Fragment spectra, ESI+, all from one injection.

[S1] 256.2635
256.2625 100 C16H34NO+ (precursor)
88.0753 40 C4H10NO+
102.0905 26 C5H12NO+
71.0854 19 C5H11+
57.0701 12 C4H9+
95.0833 6
104.1059 6 C5H14NO+
116.1056 6
168.8682 6
111.0801 6 C7H11O+
85.0994 5
109.1017 4 C8H13+
114.0906 4 C6H12NO+
100.0781 3
97.1004 3 C7H13+
What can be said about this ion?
[M+H]+ of C16H33NO; probably Palmitamide, CCCCCCCCCCCCCCCC(N)=O or a near isomer. Likely class: Fatty Acyls. Observed at 5.9 min.
Candidates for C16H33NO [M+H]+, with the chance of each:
Palmitamide, CCCCCCCCCCCCCCCC(N)=O 0.83
something else 0.17

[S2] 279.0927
201.0454 100 C12H10OP+ (loss of C6H6)
173.0492 19
72.0446 16
73.0469 11
241.1439 11
202.0499 10
77.0396 9
159.0336 9
140.9168 9
171.0352 9
107.0040 8
129.0694 8
57.0694 4
What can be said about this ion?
[M+H]+ of C18H15OP, probably Triphenylphosphine oxide, O=P(c1ccccc1)(c1ccccc1)c1ccccc1. Likely class: Benzene and substituted derivatives. Observed at 5.9 min.
Candidates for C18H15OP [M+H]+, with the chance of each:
Triphenylphosphine oxide, O=P(c1ccccc1)(c1ccccc1)c1ccccc1 0.84
something else 0.16

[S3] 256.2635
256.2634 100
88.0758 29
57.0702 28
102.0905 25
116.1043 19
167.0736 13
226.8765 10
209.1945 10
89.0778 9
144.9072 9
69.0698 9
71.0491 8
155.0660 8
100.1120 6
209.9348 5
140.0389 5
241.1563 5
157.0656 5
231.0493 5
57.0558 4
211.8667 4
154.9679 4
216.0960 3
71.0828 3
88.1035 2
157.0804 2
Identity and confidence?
C16H34NO+; most likely C16H33NO as [M+H]+. No structure assigned. Observed at 5.9 min.

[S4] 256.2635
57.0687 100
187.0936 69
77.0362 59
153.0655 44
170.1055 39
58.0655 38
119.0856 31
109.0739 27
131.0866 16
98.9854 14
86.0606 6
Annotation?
Ion formula probably C16H34NO+. Some main peaks are unassigned, so the spectrum may be mixed. Observed at 5.9 min.

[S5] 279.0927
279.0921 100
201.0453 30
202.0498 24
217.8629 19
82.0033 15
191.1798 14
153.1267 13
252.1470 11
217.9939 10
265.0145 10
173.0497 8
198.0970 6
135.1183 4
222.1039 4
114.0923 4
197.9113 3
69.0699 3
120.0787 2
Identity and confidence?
[M+H]+ of C18H15OP, probably Triphenylphosphine oxide, O=P(c1ccccc1)(c1ccccc1)c1ccccc1. Observed at 6.0 min.

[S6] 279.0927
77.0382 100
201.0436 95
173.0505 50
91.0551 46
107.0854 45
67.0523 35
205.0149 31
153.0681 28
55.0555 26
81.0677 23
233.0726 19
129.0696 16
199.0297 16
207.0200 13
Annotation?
Ion formula C18H16OP+; adduct and structure open. Observed at 6.0 min.

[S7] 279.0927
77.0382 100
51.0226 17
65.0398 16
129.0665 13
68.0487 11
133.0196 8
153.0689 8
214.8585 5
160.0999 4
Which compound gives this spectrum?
Ion formula C18H16OP+; adduct and structure open. Observed at 6.0 min.

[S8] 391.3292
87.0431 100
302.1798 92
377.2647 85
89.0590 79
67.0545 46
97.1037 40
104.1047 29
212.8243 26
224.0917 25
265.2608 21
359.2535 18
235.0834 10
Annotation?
Low-mass fragments fit 89.0590 C4H9O2+, 87.0431 C4H7O2+, 67.0545 C5H7+. Commonly read as 89.0590 (polyethylene glycol unit), though other structures fit. Observed at 6.0 min.

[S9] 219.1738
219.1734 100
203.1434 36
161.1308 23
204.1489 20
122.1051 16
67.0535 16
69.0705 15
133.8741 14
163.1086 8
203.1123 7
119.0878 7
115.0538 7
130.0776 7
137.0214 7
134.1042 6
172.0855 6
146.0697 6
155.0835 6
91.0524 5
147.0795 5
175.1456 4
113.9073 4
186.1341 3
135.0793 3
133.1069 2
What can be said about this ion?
Ion formula probably C15H23O+. Observed at 6.0 min.

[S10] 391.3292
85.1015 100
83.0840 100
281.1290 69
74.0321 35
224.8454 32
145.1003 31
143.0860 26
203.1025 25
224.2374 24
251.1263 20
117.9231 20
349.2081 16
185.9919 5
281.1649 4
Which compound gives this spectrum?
Low-mass fragments fit 145.1003 C11H13+, 143.0860 C11H11+, 85.1015 C6H13+. Observed at 6.0 min.

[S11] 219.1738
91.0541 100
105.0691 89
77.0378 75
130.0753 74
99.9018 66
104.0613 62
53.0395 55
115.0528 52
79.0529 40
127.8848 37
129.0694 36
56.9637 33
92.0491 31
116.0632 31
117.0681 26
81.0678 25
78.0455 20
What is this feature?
C15H23O+; most likely C15H22O as [M+H]+. No structure assigned. Observed at 6.0 min.

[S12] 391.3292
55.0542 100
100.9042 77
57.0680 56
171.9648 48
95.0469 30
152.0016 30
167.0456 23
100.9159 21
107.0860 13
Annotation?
Low-mass fragments fit 107.0860 C8H11+, 55.0542 C4H7+. Observed at 6.0 min.

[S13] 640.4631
171.1374 100 C10H19O2+
640.4595 25 C32H66NO11+ (precursor)
172.1417 14
97.0998 8
99.1154 7
133.0839 6
89.0590 6 C4H9O2+
551.9814 5
73.0636 5
178.1146 5
57.0679 4
171.1139 4
428.8017 4
Which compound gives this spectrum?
C32H66NO11+; most likely C32H62O11 as [M+NH4]+. No structure assigned. A better scan would help confirm this. Observed at 6.1 min.
Candidates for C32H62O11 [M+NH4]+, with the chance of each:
CCCCC(CC)C(=O)OCCOCCOCCOCCOCCOCCOCCOCCOC(=O)C(CC)CCCC 0.43
CCCCCCCC(=O)OCCOCCOCCOCCOCCOCCOCCOCCOC(=O)C(CC)CCCC 0.05
something else 0.52

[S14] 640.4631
57.0697 100 C4H9+
171.1371 36 C10H19O2+
58.0736 13
59.0488 9 C3H7O+
85.0643 9 C5H9O+
113.0585 8
371.2422 7
172.1450 6
582.8995 6
116.0711 5
263.9716 5
372.9029 4
What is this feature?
Ion formula probably C32H66NO11+. Observed at 6.1 min.
Candidates, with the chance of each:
CCCCCCCCCCCCCCCCCC(=O)N(COCC(O)COCC(O)CO)COCC(O)COCC(O)CO as [M+H]+ 0.17
CCCCCCCC(=O)OCCOCCOCCOCCOCCOCCOCCOCCOC(=O)C(CC)CCCC as [M+NH4]+ 0.09
CCCCC(CC)C(=O)OCCOCCOCCOCCOCCOCCOCCOCCOC(=O)C(CC)CCCC as [M+NH4]+ 0.03
something else 0.71

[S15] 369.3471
186.2206 100 C12H28N+
158.1539 61 C9H20NO+
187.2222 22
81.0702 10 C6H9+
57.0696 7 C4H9+
89.0590 7
159.1587 7
71.0833 7
Best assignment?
Ion formula probably C22H45N2O2+. Observed at 6.1 min.

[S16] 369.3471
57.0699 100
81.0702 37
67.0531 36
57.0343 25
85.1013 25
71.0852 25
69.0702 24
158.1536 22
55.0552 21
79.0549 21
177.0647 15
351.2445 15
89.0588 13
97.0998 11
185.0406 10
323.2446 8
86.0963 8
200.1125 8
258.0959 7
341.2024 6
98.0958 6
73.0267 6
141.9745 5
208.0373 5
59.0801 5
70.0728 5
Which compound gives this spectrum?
Low-mass fragments fit 98.0958 C6H12N+, 89.0588 C4H9O2+, 86.0963 C5H12N+, 85.1013 C6H13+, 81.0702 C6H9+, 79.0549 C6H7+, 71.0852 C5H11+, 69.0702 C5H9+, 57.0699 C4H9+, 57.0343 C3H5O+. Observed at 6.1 min.

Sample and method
Organism: Tunicata
MS platform: 6545 Q-TOF LC/MS
Preparation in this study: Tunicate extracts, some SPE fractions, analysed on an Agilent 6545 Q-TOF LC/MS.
Material: tunicate
Method: Agilent 6545 Q-TOF LC/MS
Study: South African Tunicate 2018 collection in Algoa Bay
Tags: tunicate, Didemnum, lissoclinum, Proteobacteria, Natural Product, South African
